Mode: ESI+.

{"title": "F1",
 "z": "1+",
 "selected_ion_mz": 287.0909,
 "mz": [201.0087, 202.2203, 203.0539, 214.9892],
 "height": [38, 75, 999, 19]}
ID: Best ion formula, uncertain: C16H15O5+. This scan alone may not settle the call. Much of the strong signal is not assigned to this ion. It comes off at 4731 s. Energy setting: 35.

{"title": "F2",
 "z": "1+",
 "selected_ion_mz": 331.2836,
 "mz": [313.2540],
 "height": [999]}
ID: Best ion formula, uncertain: C19H39O4+. This scan alone may not settle the call. Much of the strong signal is not assigned to this ion. It comes off at 4741 s. Energy setting: 35.

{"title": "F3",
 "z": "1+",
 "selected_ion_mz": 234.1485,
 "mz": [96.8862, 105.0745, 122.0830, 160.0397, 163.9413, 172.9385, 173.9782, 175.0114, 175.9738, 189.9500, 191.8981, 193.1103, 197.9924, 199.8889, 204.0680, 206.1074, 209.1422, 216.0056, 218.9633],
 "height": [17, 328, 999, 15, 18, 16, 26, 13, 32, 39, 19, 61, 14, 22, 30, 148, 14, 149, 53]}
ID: Best ion formula, uncertain: C14H20NO2+. This scan alone may not settle the call. Much of the strong signal is not assigned to this ion. It comes off at 4746 s. Energy setting: 35.

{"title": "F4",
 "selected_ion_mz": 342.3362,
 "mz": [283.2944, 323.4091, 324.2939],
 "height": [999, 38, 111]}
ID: Composition C21H44NO2+; not identified further. This scan alone may not settle the call. Much of the strong signal is not assigned to this ion. It comes off at 4761 s. Energy setting: 35.

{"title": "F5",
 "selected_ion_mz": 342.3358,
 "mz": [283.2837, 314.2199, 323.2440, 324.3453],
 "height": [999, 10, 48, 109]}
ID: Composition C21H44NO2+; not identified further. This scan alone may not settle the call. Much of the strong signal is not assigned to this ion. It comes off at 4764 s. Energy setting: 35.

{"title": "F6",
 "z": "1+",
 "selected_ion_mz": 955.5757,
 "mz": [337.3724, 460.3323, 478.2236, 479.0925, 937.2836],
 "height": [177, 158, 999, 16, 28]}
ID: Tentatively the lipid LPE 18:2 (C23H44NO7P, [2M+H]+). Another ion of the same compound would help confirm this. Confidence 0.63. It comes off at 4772 s. Energy setting: 35.
Peak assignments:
478.2236: C28H32NO6+

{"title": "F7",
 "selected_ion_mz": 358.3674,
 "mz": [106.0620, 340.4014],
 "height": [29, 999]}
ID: Best ion formula, uncertain: C22H48NO2+. Much of the strong signal is not assigned to this ion. It comes off at 4775 s. Energy setting: 35.

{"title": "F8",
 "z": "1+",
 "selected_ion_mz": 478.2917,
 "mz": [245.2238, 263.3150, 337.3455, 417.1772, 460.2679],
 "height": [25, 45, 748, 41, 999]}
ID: Best ion formula, uncertain: C23H45NO7P+. This scan alone may not settle the call. Much of the strong signal is not assigned to this ion. It comes off at 4780 s. Energy setting: 35.

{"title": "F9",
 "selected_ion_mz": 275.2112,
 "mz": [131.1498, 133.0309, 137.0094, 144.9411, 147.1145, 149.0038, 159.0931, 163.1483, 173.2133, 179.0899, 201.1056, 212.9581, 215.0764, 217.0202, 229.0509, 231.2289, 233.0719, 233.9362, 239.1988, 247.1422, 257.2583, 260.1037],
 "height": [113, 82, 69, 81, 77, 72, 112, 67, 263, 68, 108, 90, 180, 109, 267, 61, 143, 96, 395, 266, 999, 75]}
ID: Low-mass fragments fit 163.1483 C12H19+. No confident formula. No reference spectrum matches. It comes off at 4791 s. Energy setting: 35.

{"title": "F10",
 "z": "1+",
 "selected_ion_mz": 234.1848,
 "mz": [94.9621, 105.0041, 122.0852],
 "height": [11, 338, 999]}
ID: Best ion formula, uncertain: C15H24NO+. This scan alone may not settle the call. Much of the strong signal is not assigned to this ion. It comes off at 4806 s. Energy setting: 35.

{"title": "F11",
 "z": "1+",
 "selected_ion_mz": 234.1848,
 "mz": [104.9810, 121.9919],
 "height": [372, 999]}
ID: Best ion formula, uncertain: C15H24NO+. This scan alone may not settle the call. Much of the strong signal is not assigned to this ion. It comes off at 4808 s. Energy setting: 35.

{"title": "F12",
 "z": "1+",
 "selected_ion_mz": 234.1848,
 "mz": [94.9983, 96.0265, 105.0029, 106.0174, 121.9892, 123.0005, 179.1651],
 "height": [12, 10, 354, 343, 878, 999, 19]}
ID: Best ion formula, uncertain: C15H24NO+. Much of the strong signal is not assigned to this ion. It comes off at 4810 s. Energy setting: 35.

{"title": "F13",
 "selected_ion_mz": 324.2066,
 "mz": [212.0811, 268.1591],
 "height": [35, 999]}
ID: Best ion formula, uncertain: C20H26N3O+. This scan alone may not settle the call. It comes off at 4818 s. Energy setting: 35.

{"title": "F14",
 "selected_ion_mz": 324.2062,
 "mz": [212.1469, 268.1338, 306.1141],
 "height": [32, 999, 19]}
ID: Best ion formula, uncertain: C20H26N3O+. This scan alone may not settle the call. Much of the strong signal is not assigned to this ion. It comes off at 4822 s. Energy setting: 35.

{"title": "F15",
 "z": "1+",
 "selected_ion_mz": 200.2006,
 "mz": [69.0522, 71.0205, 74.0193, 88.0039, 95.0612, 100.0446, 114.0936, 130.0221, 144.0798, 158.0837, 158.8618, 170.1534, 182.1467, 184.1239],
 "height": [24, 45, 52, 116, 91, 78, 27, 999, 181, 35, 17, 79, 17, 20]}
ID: Best ion formula, uncertain: C12H26NO+. This scan alone may not settle the call. Much of the strong signal is not assigned to this ion. It comes off at 4842 s. Energy setting: 35.

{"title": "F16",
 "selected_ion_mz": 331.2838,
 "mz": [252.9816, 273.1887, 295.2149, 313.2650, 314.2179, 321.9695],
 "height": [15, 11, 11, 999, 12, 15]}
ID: Best ion formula, uncertain: C19H39O4+. This scan alone may not settle the call. Much of the strong signal is not assigned to this ion. It comes off at 4855 s. Energy setting: 35.

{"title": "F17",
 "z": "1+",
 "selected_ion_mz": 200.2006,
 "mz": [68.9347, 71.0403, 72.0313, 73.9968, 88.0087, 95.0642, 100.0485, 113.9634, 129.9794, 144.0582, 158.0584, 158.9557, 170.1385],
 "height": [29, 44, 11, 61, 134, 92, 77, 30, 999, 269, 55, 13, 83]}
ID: Best ion formula, uncertain: C12H26NO+. Much of the strong signal is not assigned to this ion. It comes off at 4862 s. Energy setting: 35.

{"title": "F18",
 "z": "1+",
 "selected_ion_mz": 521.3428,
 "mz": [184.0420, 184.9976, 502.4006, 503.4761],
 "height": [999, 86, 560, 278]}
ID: Best ion formula, uncertain: C26H51NO7P+. The selected precursor is its M+1 isotope peak. It comes off at 4868 s. Energy setting: 35.

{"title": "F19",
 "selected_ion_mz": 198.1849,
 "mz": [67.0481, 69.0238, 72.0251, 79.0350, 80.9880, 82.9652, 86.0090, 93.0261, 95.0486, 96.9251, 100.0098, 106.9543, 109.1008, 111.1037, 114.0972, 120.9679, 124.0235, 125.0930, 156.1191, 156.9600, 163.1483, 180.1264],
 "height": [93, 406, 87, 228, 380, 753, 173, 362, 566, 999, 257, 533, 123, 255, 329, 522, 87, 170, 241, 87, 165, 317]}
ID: Best ion formula, uncertain: C12H24NO+. Much of the strong signal is not assigned to this ion. It comes off at 4869 s. Energy setting: 35.

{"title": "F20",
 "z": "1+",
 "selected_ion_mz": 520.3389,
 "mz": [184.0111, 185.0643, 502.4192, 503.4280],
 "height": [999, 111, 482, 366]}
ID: Best ion formula, uncertain: C26H51NO7P+. This scan alone may not settle the call. Much of the strong signal is not assigned to this ion. It comes off at 4870 s. Energy setting: 35.

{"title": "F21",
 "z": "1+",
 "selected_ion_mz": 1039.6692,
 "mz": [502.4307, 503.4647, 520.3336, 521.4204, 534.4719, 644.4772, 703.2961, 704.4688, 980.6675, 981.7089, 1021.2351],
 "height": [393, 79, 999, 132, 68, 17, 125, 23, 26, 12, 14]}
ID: Best ion formula, uncertain: C52H101N2O14P2+. Another ion of the same compound would help confirm this. Much of the strong signal is not assigned to this ion. It comes off at 4884 s. Energy setting: 35.

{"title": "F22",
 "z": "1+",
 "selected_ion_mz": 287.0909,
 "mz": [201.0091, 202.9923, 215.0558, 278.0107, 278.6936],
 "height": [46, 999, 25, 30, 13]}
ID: Composition C16H15O5+; not identified further. This scan alone may not settle the call. Much of the strong signal is not assigned to this ion. It comes off at 4885 s. Energy setting: 35.

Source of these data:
Listed for the study as a whole: Petroselinum crispum, blank sample
Mass spectrometer: LTQ-FT (Thermo Fisher Scientific)
This injection: tissue: shoot; organism: Petroselinum crispum; cultivar: Paramount; treatment: cultivation shelf grown
Data set: LC-MS analysis of parsley
